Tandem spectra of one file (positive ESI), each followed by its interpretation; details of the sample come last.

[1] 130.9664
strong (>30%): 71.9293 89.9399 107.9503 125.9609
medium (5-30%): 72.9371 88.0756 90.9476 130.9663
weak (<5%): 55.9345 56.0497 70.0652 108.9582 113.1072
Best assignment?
Likely inorganic or metal-containing ion. RT = 30 s

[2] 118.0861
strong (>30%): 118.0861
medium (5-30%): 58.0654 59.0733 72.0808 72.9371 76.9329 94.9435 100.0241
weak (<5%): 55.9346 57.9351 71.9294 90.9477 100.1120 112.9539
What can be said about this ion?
Ion formula C5H12NO2+; adduct and structure open. RT = 31 s

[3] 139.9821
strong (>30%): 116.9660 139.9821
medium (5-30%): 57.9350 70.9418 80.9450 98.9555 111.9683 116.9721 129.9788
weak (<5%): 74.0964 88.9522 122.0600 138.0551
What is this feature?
Likely inorganic or metal-containing ion. RT = 34 s

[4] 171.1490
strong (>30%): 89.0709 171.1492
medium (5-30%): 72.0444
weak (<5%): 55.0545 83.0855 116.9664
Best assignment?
C9H19N2O+; most likely C9H18N2O as [M+H]+. No structure assigned. RT = 29 s.
Chance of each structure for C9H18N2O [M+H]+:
28% 3-Cyclohexyl-1,1-dimethylurea, CN(C)C(=O)NC1CCCCC1
72% something else
Fragment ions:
72.0444 C3H6NO+
83.0855 C6H11+
89.0709 C3H9N2O+
171.1492 precursor

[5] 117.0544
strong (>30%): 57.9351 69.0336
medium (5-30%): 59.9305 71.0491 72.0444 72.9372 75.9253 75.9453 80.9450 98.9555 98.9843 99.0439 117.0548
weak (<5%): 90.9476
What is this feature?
C5H9O3+; most likely C5H8O3 as [M+H]+. No structure assigned. RT = 27 s

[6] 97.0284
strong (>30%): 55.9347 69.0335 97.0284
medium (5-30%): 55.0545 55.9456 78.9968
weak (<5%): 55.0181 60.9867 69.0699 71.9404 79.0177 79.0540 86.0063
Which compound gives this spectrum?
Best ion formula, uncertain: C5H5O2+. RT = 34 s

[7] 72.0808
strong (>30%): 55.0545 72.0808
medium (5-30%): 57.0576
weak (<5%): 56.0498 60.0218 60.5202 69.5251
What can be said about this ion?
C4H10N+; most likely C4H9N as [M+H]+. No structure assigned. RT = 31 s.
Chance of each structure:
12% Pyrrolidine, C1CCNC1 as [M+H]+
5% 1-amino-2-methylpropan-2-ol, CC(C)(O)CN as [M+H-H2O]+
83% something else
Fragment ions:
55.0545 C4H7+
72.0808 precursor

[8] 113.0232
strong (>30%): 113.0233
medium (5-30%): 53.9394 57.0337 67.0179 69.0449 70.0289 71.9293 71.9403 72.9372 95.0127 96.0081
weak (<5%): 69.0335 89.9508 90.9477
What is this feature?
Neutral losses: H2O to 95.0127, CO2 to 69.0335, CH2O2 to 67.0179. Low-mass fragments fit 95.0127 C5H3O2+, 69.0335 C4H5O+, 67.0179 C4H3O+, 57.0337 C3H5O+. RT = 30 s

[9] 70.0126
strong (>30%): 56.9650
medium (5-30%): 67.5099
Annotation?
Likely inorganic or metal-containing ion. This scan alone may not settle the call. RT = 27 s

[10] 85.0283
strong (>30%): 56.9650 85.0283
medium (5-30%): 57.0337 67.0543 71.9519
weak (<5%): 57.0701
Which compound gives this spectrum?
C4H5O2+; most likely C4H4O2 as [M+H]+. No structure assigned. RT = 26 s

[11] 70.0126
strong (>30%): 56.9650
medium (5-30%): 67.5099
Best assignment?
Likely inorganic or metal-containing ion. This scan alone may not settle the call. RT = 35 s

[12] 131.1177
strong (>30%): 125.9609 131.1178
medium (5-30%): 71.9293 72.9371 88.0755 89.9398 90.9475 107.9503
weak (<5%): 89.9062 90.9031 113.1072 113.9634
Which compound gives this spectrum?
Ion formula C6H15N2O+; adduct and structure open. Some main peaks are unassigned, so the spectrum may be mixed. RT = 27 s

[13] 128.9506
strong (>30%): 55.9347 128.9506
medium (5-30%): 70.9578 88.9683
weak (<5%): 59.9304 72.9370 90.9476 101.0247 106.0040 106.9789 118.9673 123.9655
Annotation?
Likely inorganic or metal-containing ion. RT = 33 s

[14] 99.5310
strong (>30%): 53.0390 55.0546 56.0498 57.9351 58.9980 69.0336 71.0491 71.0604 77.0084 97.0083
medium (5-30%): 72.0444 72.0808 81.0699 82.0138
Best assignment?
No annotation. RT = 28 s

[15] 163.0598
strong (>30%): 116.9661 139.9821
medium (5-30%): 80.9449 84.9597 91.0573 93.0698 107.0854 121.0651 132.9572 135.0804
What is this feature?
Ion formula C6H11O5+; adduct and structure open. This ion alone may not settle the call. Some main peaks are unassigned, so the spectrum may be mixed. RT = 32 s

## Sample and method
Sample origin: Homo sapiens
Material: stool
Treatment: omnivore diet
Extract: wet
Method: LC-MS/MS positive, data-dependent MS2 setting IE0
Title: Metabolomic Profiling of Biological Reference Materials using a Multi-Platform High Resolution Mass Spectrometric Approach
